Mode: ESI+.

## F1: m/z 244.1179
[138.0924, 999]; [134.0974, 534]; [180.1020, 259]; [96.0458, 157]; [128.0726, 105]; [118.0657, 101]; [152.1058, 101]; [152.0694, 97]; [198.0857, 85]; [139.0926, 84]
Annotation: Best ion formula, uncertain: C11H18NO5+. RT = 2.8 min.
Peak assignments: 180.1020 = C10H14NO2+ (CH2O2 + H2O lost) | 138.0924 = C8H12NO+ | 134.0974 = C9H12N+ | 118.0657 = C8H8N+

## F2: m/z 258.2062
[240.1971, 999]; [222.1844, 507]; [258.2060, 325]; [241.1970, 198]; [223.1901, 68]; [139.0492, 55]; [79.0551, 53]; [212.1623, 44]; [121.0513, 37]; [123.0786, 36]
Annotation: Ion formula C14H28NO3+; adduct and structure open. A better scan would help confirm this. RT = 2.9 min

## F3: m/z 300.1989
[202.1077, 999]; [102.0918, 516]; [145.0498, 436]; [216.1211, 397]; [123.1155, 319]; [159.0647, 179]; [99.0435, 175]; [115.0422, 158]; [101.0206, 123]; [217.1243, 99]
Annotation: Probably not a sample metabolite as such: magnesium adduct ion, MgC12H31NO4Na+. RT = 3.0 min

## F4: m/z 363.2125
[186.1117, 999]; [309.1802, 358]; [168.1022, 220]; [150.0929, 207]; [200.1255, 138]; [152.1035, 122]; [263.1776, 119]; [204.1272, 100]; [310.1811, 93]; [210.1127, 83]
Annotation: C16H31N2O7+; most likely C16H30N2O7 as [M+H]+. No structure assigned. A better scan would help confirm this. RT = 3.0 min.
Peak assignments: 309.1802 = C16H25N2O4+ (3 H2O lost) | 186.1117 = C9H16NO3+ | 168.1022 = C9H14NO2+

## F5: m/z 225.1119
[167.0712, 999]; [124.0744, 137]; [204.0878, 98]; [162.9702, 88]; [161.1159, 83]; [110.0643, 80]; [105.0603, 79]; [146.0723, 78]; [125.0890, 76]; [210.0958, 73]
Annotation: C12H17O4+; most likely C12H16O4 as [M+H]+. No structure assigned. RT = 3.0 min.
Peak assignments: 167.0712 = C9H11O3+ (C3H6O lost)
Chance of each structure for C12H16O4 [M+H]+: 0.30 CCOc1cc(C2OCC(C)O2)ccc1O | 0.14 syringylacetone, COc1cc(CCC(C)=O)cc(OC)c1O | 0.56 not listed

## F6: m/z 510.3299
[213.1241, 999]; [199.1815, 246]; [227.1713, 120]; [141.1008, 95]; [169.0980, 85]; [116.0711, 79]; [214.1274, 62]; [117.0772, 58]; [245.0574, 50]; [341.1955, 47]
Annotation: Best ion formula, uncertain: C25H44N5O6+. A better scan would help confirm this. RT = 3.0 min.
Peak assignments: 341.1955 = C18H29O6+ | 213.1241 = C10H17N2O3+ | 199.1815 = C11H23N2O+ | 169.0980 = C8H13N2O2+ | 116.0711 = C5H10NO2+
Chance of each structure for C25H43N5O6 [M+H]+: 0.09 CC(C)CC(N)C(=O)NC(C)C(=O)NC(CC(C)C)C(=O)N1CCCC1C(=O)N1CCCC1C(=O)O | 0.07 CC(C)CC(N)C(=O)NC(CC(C)C)C(=O)NC(C)C(=O)N1CCCC1C(=O)N1CCCC1C(=O)O (in silico) | 0.84 not listed

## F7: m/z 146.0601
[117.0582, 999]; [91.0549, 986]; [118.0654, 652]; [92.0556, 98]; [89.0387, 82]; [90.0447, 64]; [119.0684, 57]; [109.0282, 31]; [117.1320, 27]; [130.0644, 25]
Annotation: Ion formula C9H8NO+; adduct and structure open. Class: Indoles and derivatives. A better scan would help confirm this. RT = 3.1 min.
Peak assignments: 118.0654 = C8H8N+ (CO lost) | 117.0582 = C8H7N+• | 91.0549 = C7H7+ (C2HNO lost) | 89.0387 = C7H5+ (C2H3NO lost)

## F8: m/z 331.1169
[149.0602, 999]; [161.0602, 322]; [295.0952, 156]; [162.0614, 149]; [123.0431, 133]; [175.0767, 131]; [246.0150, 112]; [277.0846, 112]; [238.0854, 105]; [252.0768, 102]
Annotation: C18H19O6+; most likely C18H18O6 as [M+H]+. No structure assigned. A better scan would help confirm this. RT = 3.2 min.
Peak assignments: 161.0602 = C10H9O2+ | 149.0602 = C9H9O2+ | 123.0431 = C7H7O2+

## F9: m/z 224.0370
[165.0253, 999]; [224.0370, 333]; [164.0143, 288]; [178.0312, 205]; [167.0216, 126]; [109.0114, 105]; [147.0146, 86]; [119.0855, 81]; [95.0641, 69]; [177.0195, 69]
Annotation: C10H10NO3S+; most likely C10H9NO3S as [M+H]+. No structure assigned. A better scan would help confirm this. RT = 3.2 min.
Peak assignments: 224.0370 = C10H10NO3S+ (precursor) | 165.0253 = C8H7NOS+• | 109.0114 = C6H5S+

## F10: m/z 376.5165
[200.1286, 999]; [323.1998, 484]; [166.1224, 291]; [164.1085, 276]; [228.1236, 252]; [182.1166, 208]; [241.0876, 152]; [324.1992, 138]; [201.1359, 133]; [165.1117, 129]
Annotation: Fragments with one fitting formula: 166.1224 C10H16NO+. No confident formula. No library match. RT = 3.3 min

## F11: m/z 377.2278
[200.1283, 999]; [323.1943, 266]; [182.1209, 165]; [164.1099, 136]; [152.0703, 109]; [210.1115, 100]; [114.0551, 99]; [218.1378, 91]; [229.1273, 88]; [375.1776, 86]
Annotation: Best ion formula, uncertain: C17H33N2O7+. RT = 3.3 min.
Peak assignments: 218.1378 = C10H20NO4+ | 200.1283 = C10H18NO3+ | 152.0703 = C8H10NO2+ | 114.0551 = C5H8NO2+

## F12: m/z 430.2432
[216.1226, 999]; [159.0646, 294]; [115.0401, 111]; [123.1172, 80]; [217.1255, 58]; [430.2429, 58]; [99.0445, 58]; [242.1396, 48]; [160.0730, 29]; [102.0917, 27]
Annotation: Likely COC(=O)CCC(=O)OCCN1C(C)(C)CC(OC(=O)CCC(=O)OC)CC1(C)C (C21H35NO8, [M+H]+). Class: Carboxylic acids and derivatives. RT = 3.3 min.
Peak assignments: 430.2429 = C21H36NO8+ (precursor) | 242.1396 = C12H20NO4+ | 216.1226 = C10H18NO4+ | 159.0646 = C7H11O4+ from *CCOC(=O)CCC(=O)OC | 123.1172 = C9H15+ | 99.0445 = C5H7O2+
Chance of each structure for C21H35NO8 [M+H]+: 0.77 COC(=O)CCC(=O)OCCN1C(C)(C)CC(OC(=O)CCC(=O)OC)CC1(C)C | 0.23 not listed

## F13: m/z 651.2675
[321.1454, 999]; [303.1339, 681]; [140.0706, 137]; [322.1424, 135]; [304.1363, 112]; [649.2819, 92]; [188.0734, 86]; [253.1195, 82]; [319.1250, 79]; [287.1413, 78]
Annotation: Fragments with one fitting formula: 140.0706 C7H10NO2+. No confident formula. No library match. RT = 3.4 min

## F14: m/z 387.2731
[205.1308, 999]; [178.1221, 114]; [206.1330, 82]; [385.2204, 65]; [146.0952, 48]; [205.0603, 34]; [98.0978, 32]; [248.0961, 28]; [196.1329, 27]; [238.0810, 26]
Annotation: Ion formula C20H36N4NaO2+; adduct and structure open. A better scan would help confirm this. RT = 3.5 min.
Peak assignments: 205.1308 = C10H18N2NaO+ | 178.1221 = C11H16NO+

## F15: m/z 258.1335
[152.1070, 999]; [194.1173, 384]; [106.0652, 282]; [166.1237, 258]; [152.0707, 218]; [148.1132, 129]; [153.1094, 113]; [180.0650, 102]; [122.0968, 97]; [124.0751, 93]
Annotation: C12H20NO5+; most likely C12H19NO5 as [M+H]+. No structure assigned. RT = 3.5 min.
Peak assignments: 194.1173 = C11H16NO2+ (CH2O2 + H2O lost) | 180.0650 = C9H10NO3+ (C3H10O2 lost) | 166.1237 = C10H16NO+ (C2H4O4 lost) | 152.1070 = C9H14NO+ | 152.0707 = C8H10NO2+ | 124.0751 = C7H10NO+ | 122.0968 = C8H12N+ | 106.0652 = C7H8N+

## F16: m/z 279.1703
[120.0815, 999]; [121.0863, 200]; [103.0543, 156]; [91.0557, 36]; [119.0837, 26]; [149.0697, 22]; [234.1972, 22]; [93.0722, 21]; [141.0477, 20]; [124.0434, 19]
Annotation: [M+H]+ of C15H22N2O3; a weak lead is 2-[[(2S)-2-amino-3-phenylpropanoyl]amino]hexanoic acid, CCCCC(NC(=O)C(N)Cc1ccccc1)C(=O)O or something close to it. Class: Carboxylic acids and derivatives. RT = 3.6 min.
Peak assignments: 120.0815 = C8H10N+ | 103.0543 = C8H7+

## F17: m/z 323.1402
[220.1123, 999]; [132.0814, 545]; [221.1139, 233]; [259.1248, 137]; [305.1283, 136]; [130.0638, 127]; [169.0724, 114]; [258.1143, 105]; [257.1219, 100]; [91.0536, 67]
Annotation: Best ion formula, uncertain: C19H19N2O3+. A better scan would help confirm this. RT = 3.6 min.
Peak assignments: 305.1283 = C19H17N2O2+ (H2O lost) | 220.1123 = C16H14N+ | 132.0814 = C9H10N+ | 91.0536 = C7H7+

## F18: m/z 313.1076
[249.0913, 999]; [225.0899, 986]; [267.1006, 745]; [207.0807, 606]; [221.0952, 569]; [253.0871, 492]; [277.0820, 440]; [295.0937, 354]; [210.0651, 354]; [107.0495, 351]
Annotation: C18H17O5+; most likely C18H16O5 as [M+H]+. No structure assigned. RT = 3.7 min

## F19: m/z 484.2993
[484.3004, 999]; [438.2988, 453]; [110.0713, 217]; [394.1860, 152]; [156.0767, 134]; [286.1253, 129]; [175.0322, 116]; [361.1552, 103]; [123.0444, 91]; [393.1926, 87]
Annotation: Fragments with one fitting formula: 156.0767 C6H10N3O2+, 123.0444 C7H7O2+, 110.0713 C5H8N3+. Possible markers: 110.0713 (histidine immonium). No confident formula. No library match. RT = 3.8 min

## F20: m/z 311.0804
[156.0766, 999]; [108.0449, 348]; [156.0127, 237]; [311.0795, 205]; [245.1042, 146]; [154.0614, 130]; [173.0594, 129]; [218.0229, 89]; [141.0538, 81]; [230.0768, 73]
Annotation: Likely Sulfadimethoxine, COc1cc(NS(=O)(=O)c2ccc(N)cc2)nc(OC)n1 (C12H14N4O4S, [M+H]+). Class: Benzene and substituted derivatives. RT = 3.8 min.
Peak assignments: 311.0795 = C12H15N4O4S+ (precursor) | 245.1042 = C12H13N4O2+ (H2O2S lost) | 218.0229 = C6H8N3O4S+ from *S(=O)(=O)Nc1cc(OC)nc(OC)n1 | 156.0766 = C6H10N3O2+ from *Nc1cc(OC)nc(OC)n1 | 154.0614 = C6H8N3O2+ from *Nc1cc(OC)nc(OC)n1 | 108.0449 = C6H6NO+
Chance of each structure for C12H14N4O4S [M+H]+: 0.77 Sulfadimethoxine, COc1cc(NS(=O)(=O)c2ccc(N)cc2)nc(OC)n1 | 0.09 sulphamoprine, COc1cc(OC)nc(NS(=O)(=O)c2ccc(N)cc2)n1 | 0.05 Sulfadoxine, COc1ncnc(NS(=O)(=O)c2ccc(N)cc2)c1OC | 0.09 not listed

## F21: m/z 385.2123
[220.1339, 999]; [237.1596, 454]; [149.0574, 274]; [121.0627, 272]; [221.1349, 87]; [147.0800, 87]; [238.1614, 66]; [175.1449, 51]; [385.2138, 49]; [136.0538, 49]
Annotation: Ion formula C22H29N2O4+; adduct and structure open. A better scan would help confirm this. RT = 3.8 min.
Peak assignments: 385.2138 = C22H29N2O4+ (precursor) | 237.1596 = C13H21N2O2+ | 220.1339 = C13H18NO2+ | 175.1449 = C8H19N2O2+ | 147.0800 = C10H11O+

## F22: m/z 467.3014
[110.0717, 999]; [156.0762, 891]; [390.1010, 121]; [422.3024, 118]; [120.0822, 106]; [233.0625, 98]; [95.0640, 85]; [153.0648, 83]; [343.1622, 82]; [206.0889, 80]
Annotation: Best ion formula, uncertain: C27H39N4O3+. RT = 3.9 min.
Peak assignments: 156.0762 = C6H10N3O2+ | 110.0717 = C5H8N3+

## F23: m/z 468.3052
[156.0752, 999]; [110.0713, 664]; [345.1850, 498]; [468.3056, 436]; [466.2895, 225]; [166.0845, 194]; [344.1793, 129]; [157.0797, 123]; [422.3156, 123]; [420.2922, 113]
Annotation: Best ion formula, uncertain: C24H42N3O6+. A better scan would help confirm this. RT = 3.9 min

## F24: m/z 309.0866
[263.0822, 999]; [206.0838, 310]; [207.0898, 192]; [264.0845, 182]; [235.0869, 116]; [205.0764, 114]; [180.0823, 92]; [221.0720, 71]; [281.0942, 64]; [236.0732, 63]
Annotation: Likely Flazin, O=C(O)c1cc2c([nH]c3ccccc32)c(-c2ccc(CO)o2)n1 (C17H12N2O4, [M+H]+). Class: Harmala alkaloids. RT = 4.1 min.
Peak assignments: 263.0822 = C16H11N2O2+ (CH2O2 lost) | 235.0869 = C15H11N2O+ (C2H2O3 lost) | 221.0720 = C14H9N2O+ (C3H4O3 lost) | 206.0838 = C14H10N2+• | 205.0764 = C14H9N2+
Chance of each structure for C17H12N2O4 [M+H]+: 0.78 Flazin, O=C(O)c1cc2c([nH]c3ccccc32)c(-c2ccc(CO)o2)n1 | 0.22 not listed

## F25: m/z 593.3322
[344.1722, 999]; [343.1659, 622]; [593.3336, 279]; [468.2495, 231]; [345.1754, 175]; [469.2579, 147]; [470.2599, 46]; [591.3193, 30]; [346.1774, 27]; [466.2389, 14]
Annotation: C33H45N4O6+; most likely C33H44N4O6 as [M+H]+. No structure assigned. Class: Tetrapyrroles and derivatives. RT = 4.1 min.
Peak assignments: 593.3336 = C33H45N4O6+ (precursor) | 469.2579 = C28H37O6+ | 468.2495 = C26H34N3O5+ | 344.1722 = C19H24N2O4+• | 343.1659 = C19H23N2O4+
Chance of each structure for C33H44N4O6 [M+H]+: 0.12 CCC1=C(C)C(=O)NC1CC1=NC(=Cc2[nH]c(CC3NC(=O)C(CC)C3C)c(C)c2CCC(=O)O)C(CCC(=O)O)=C1C (in silico) | 0.04 CCC=C(C)C(Cc1[nH]c(C=C2N=C(CC3NC(=O)C(C)=C3CC)C(C)=C2CCC(=O)O)c(CCC(=O)O)c1C)NC=O | 0.84 not listed

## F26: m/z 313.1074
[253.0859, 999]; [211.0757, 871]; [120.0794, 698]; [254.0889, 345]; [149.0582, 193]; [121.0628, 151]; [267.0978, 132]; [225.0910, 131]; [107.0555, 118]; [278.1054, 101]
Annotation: Losses from the precursor: C2H4O2 to 253.0859. No confident formula. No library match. RT = 4.1 min

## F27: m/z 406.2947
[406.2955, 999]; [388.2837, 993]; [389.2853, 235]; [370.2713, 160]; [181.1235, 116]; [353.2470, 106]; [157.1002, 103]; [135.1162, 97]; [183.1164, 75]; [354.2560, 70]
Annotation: Best ion formula, uncertain: C24H40NO4+. RT = 4.1 min.
Peak assignments: 406.2955 = C24H40NO4+ (precursor) | 388.2837 = C24H38NO3+ (H2O lost) | 353.2470 = C24H33O2+ (2 H2O + NH3 lost) | 183.1164 = C14H15+ | 135.1162 = C10H15+
Chance of each structure for C24H39NO4 [M+H]+: 0.10 CC(CCC(=O)O)C1CCC2C3C(=NO)CC4CC(O)CCC4(C)C3CCC12C | 0.90 not listed

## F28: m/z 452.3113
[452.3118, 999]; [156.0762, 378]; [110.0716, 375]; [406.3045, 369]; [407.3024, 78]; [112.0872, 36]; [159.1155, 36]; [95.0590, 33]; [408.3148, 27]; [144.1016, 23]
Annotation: C24H42N3O5+; most likely C24H41N3O5 as [M+H]+. No structure assigned. A better scan would help confirm this. RT = 4.3 min.
Peak assignments: 156.0762 = C6H10N3O2+ | 144.1016 = C7H14NO2+ | 112.0872 = C5H10N3+ | 110.0716 = C5H8N3+
Chance of each structure for C24H41N3O5 [M+H]+: 0.17 O=C(O)CCCCCCCCCCCCCCCCC(=O)NC(Cc1cnc[nH]1)C(=O)O (in silico) | 0.83 not listed

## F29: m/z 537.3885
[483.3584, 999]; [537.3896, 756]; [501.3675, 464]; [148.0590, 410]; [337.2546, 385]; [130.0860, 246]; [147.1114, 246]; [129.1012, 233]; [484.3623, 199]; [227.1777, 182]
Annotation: C30H53N2O6+; most likely C30H52N2O6 as [M+H]+. No structure assigned. RT = 4.3 min

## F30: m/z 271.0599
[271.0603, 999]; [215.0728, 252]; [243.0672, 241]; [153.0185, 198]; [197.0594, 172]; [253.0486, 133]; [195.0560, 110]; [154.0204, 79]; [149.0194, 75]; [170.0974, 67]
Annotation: Ion formula C15H11O5+; adduct and structure open. RT = 4.4 min

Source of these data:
Species: Mus musculus
MS platform: impact
This injection: material: caecum tissue; extract: methanol-water (1:1); health: healthy; method: C18 RP-UHPLC, Bruker Maxis Impact, positive ESI
Dataset: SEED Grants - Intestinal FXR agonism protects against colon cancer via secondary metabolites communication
